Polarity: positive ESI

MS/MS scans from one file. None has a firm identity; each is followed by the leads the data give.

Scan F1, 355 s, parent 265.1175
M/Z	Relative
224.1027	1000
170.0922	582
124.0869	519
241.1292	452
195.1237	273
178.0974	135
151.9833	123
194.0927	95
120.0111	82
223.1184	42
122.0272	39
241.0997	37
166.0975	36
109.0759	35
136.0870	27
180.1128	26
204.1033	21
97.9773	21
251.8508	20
Fragments with one fitting formula: 170.0922 C7H12N3O2+, 124.0869 C6H10N3+.

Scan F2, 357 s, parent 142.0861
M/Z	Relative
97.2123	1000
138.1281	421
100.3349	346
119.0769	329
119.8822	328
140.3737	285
The ion is C7H12NO2+. Some main peaks are unassigned, so the spectrum may be mixed.

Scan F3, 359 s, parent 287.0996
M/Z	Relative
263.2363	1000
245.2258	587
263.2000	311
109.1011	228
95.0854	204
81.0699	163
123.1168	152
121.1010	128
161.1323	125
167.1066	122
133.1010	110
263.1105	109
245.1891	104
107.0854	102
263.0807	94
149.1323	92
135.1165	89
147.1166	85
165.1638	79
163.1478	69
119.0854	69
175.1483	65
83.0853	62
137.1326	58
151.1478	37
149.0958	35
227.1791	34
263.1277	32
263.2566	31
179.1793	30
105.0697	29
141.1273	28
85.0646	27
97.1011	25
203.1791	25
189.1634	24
Fragments with one fitting formula: 135.1165 C10H15+, 133.1010 C10H13+, 123.1168 C9H15+, 121.1010 C9H13+, 119.0854 C9H11+, 109.1011 C8H13+, 107.0854 C8H11+, 95.0854 C7H11+, 83.0853 C6H11+, 81.0699 C6H9+.

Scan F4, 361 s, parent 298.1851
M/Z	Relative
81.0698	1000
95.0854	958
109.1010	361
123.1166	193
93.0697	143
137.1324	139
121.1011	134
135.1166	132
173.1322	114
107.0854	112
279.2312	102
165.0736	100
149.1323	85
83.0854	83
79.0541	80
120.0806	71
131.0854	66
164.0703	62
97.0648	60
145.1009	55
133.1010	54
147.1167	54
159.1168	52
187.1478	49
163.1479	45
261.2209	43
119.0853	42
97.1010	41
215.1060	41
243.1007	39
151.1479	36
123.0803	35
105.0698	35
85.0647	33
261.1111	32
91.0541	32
Tentative formulas, best first: C12H28NO7+ 0.65. Top candidate: [M+NH4]+ of C12H24O7. Under C12H28NO7+: assigned ions: 149.1323 C11H17+, 147.1167 C11H15+, 145.1009 C11H13+, 137.1324 C10H17+, 135.1166 C10H15+, 133.1010 C10H13+, 131.0854 C10H11+, 123.1166 C9H15+, 121.1011 C9H13+, 119.0853 C9H11+, 109.1010 C8H13+, 107.0854 C8H11+, 97.1010 C7H13+, 97.0648 C6H9O+, 95.0854 C7H11+, 93.0697 C7H9+, 83.0854 C6H11+, 81.0698 C6H9+, 79.0541 C6H7+.

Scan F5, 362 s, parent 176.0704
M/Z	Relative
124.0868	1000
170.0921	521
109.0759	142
Unknown.

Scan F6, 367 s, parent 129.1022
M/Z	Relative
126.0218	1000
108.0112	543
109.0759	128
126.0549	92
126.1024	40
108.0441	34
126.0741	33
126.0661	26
C6H13N2O+; most likely C6H12N2O as [M+H]+. No structure assigned. Some main peaks are unassigned, so the spectrum may be mixed.

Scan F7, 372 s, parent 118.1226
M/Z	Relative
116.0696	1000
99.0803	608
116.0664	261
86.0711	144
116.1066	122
Ion formula probably C6H16NO+. Some main peaks are unassigned, so the spectrum may be mixed.

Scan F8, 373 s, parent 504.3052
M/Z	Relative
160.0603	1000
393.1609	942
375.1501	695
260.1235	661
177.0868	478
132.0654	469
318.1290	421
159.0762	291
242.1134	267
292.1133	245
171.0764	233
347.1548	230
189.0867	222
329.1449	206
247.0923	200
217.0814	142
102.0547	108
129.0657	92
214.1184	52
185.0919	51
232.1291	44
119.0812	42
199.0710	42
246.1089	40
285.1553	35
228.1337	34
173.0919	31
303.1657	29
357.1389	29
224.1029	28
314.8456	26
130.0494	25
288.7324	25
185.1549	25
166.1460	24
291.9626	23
Fragments with one fitting formula: 171.0764 C7H11N2O3+, 159.0762 C6H11N2O3+, 132.0654 C5H10NO3+, 129.0657 C5H9N2O2+, 102.0547 C4H8NO2+.

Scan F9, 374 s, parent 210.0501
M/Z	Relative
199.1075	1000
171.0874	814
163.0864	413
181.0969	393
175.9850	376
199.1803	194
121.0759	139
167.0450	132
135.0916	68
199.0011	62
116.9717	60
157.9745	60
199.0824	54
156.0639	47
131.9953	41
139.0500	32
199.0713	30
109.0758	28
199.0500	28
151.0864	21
Losses from the precursor: HNCO to 167.0450.

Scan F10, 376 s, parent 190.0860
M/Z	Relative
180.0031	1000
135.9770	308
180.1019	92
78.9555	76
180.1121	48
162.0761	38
Ion formula probably C11H12NO2+. Some main peaks are unassigned, so the spectrum may be mixed.

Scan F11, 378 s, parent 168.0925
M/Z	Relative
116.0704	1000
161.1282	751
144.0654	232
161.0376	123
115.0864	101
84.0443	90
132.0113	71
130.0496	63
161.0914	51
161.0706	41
Unknown.

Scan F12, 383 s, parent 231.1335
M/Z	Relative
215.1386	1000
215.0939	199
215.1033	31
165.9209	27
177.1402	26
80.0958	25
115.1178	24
Tentative formulas, best first: C10H19N2O4+ 0.41.

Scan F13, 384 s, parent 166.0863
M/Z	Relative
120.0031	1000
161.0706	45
Ion formula probably C9H12NO2+. Some main peaks are unassigned, so the spectrum may be mixed.

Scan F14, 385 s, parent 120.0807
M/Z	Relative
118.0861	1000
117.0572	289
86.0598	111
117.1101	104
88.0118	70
No annotation.

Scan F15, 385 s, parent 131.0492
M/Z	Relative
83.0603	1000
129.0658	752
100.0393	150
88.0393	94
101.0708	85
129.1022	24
Fragments with one fitting formula: 83.0603 C4H7N2+.

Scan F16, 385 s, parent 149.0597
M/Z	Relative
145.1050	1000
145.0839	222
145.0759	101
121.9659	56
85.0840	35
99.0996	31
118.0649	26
Ion formula probably C9H9O2+. Some main peaks are unassigned, so the spectrum may be mixed.
